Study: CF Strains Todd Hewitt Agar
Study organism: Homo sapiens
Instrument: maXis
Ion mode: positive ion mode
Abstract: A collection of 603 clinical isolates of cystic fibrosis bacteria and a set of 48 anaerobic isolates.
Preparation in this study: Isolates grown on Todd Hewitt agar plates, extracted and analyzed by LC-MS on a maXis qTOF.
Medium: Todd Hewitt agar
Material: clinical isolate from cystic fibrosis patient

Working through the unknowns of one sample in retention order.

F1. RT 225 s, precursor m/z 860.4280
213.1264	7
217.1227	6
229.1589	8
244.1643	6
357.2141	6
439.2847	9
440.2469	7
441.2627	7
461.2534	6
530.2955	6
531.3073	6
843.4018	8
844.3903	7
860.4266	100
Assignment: Likely formula C41H59N9O10 ([M+Na]+, ion C41H59N9NaO10+). Another ion of the same compound would help confirm this. (p = 0.79)

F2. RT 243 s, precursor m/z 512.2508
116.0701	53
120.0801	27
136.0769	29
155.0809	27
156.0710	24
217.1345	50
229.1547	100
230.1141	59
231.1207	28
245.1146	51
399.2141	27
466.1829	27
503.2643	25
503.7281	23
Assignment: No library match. No confident formula. Low-mass fragments fit 120.0801 C8H10N+, 116.0701 C5H10NO2+. Possible markers: 120.0801 (phenylalanine immonium).

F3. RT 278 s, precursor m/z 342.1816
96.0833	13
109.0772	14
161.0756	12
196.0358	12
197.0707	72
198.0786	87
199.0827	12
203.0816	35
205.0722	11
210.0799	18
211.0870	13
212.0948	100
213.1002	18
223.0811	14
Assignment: Assigned ions: 211.0870 C13H11N2O+, 203.0816 C11H11N2O2+, 197.0707 C12H9N2O+. Tentative composition C19H24N3O3+. (p = 0.54)

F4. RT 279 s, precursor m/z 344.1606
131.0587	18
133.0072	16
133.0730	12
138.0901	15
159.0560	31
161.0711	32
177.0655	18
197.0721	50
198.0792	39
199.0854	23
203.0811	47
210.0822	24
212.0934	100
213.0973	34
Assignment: Fragments: 203.0811 C11H11N2O2+, 161.0711 C9H9N2O+. Tentative composition C18H22N3O4+. (p = 0.59)

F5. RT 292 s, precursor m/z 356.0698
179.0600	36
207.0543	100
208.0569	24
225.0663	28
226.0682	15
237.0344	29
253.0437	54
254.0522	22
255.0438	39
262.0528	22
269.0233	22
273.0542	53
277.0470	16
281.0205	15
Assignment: Peaks explained: 253.0437 C14H9N2OS+, 225.0663 C13H9N2O2+, 207.0543 C13H7N2O+, 179.0600 C12H7N2+. Tentative composition C17H14N3O4S+. (p = 0.61).
Candidates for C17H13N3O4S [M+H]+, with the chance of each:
  O=C(O)CNC(=O)CSC(=O)c1cccc2nc3ccccc3nc12 (in silico): 0.20
  not listed: 0.80

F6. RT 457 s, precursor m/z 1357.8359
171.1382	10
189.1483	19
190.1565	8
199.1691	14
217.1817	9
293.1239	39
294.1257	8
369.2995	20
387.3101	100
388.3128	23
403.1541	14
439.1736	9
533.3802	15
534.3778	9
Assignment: Fragments: 387.3101 C22H43O5+, 369.2995 C22H41O4+, 293.1239 C12H21O8+, 189.1483 C10H21O3+. Tentative composition C68H125O26+. (p = 0.75).
Candidates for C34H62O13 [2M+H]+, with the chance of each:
  CCCCCCCCCC(CC(=O)OC(CCCCCCC)CC(=O)O)OC1OC(C)C(O)C(O)C1OC1OC(C)C(O)C(O)C1O: 0.10
  CCCCCCCCCC(CC(=O)O)OC(=O)CC(CCCCCCC)OC1OC(C)C(O)C(O)C1OC1OC(C)C(O)C(O)C1O: 0.07
  not listed: 0.83

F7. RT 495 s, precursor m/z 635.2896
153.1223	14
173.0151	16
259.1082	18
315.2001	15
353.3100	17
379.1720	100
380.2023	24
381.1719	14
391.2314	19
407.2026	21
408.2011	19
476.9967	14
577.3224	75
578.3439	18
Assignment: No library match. No confident formula.

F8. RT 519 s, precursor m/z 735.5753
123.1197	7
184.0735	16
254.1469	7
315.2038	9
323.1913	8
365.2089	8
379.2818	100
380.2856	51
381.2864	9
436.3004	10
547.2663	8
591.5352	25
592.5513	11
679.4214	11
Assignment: Tentative composition C42H80NaO8+. This scan alone may not settle the call. (p = 0.83)

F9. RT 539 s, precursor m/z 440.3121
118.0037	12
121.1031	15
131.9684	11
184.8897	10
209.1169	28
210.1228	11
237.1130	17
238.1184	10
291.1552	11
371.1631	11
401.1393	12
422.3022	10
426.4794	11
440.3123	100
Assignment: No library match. No confident formula. Neutral losses: H2O to 422.3022.

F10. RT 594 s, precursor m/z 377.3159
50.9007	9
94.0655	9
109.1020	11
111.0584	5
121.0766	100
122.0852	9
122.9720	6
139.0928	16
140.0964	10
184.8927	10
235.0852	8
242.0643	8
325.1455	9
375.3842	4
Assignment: Assigned ions: 121.0766 C7H9N2+, 109.1020 C8H13+, 94.0655 C6H8N+. Tentative composition C23H41N2O2+. (p = 0.69).
Candidates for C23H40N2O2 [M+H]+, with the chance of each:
  CCCCCCCCCCCCCCCC(=O)OCc1cnc(C)nc1C (in silico): 0.11
  not listed: 0.89

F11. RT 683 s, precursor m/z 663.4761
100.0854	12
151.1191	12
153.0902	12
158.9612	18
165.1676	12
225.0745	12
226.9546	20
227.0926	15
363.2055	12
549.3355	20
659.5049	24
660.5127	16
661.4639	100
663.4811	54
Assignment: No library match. No confident formula. Low-mass fragments fit 100.0854 C4H10N3+.

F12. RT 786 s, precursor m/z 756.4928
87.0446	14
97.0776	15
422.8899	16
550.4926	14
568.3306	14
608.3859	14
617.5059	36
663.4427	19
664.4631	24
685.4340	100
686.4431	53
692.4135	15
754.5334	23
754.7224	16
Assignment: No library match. Tentative formulas, best first: C37H74NO12S+ 0.10. Low-mass fragments fit 87.0446 C4H7O2+.
